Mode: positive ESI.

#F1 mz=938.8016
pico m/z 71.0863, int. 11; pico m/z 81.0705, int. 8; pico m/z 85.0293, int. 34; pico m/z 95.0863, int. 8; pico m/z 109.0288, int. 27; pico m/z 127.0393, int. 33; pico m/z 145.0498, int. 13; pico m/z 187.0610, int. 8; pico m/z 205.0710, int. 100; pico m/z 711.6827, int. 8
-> By mass alone: 127.0393 C6H7O3+, 109.0288 C6H5O2+, 95.0863 C7H11+, 85.0293 C4H5O2+, 81.0705 C6H9+, 71.0863 C5H11+. No confident formula. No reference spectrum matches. Eluted at 31.5 min.

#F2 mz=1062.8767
pico m/z 83.0862, int. 35 [C6H11+]; pico m/z 85.1018, int. 100 [C6H13+]; pico m/z 93.0552, int. 38 [C3H9O3+]; pico m/z 97.1018, int. 48 [C7H13+]; pico m/z 99.1173, int. 27 [C7H15+]; pico m/z 111.1173, int. 54 [C8H15+]; pico m/z 125.1327, int. 33 [C9H17+]; pico m/z 373.3682, int. 53; pico m/z 443.4466, int. 40; pico m/z 721.7436, int. 29
-> Ion C60H120NO13+, likely [M+NH4]+ of C60H116O13; structure open. (p = 0.74). Eluted at 31.5 min.

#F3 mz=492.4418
pico m/z 57.0709, int. 6 [C4H9+]; pico m/z 71.0863, int. 8 [C5H11+]; pico m/z 107.0496, int. 91 [C7H7O+]; pico m/z 149.0599, int. 100 [C9H9O2+]; pico m/z 163.1124, int. 15 [C11H15O+]; pico m/z 167.0706, int. 39 [C9H11O3+]; pico m/z 184.9056, int. 7; pico m/z 205.1228, int. 5 [C13H17O2+]; pico m/z 419.3525, int. 36; pico m/z 475.4134, int. 4
-> Tentatively octadecyl 3-(3-tert-butyl-4-hydroxyphenyl)propanoate, CCCCCCCCCCCCCCCCCCOC(=O)CCc1ccc(O)c(C(C)(C)C)c1 or a related isomer (C31H54O3, [M+NH4]+). Likely class: Fatty Acyls. (p = 0.52). Eluted at 31.6 min.
Chance of each structure for C31H54O3 [M+NH4]+: octadecyl 3-(3-tert-butyl-4-hydroxyphenyl)propanoate, CCCCCCCCCCCCCCCCCCOC(=O)CCc1ccc(O)c(C(C)(C)C)c1, p=0.41; tetradecyl 3-(3,5-ditert-butyl-4-hydroxyphenyl)propanoate, CCCCCCCCCCCCCCOC(=O)CCc1cc(C(C)(C)C)c(O)c(C(C)(C)C)c1, p=0.04; other, p=0.55

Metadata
Species: Halapricum desulfurican
Mass spectrometer: Q Exactive
Study design: Intact polar lipids of haloarchaea isolated from hypersaline lakes were profiled by LC-MS/MS. Each species or strain was run once, so the design compares organisms without replicates.
Sample: strain: HSR12-1; material: archaeal cells, intact polar lipids
Data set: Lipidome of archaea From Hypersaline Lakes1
Tags: hypersaline lakes, lipids, archaea, sulfur-respiring haloarchaea
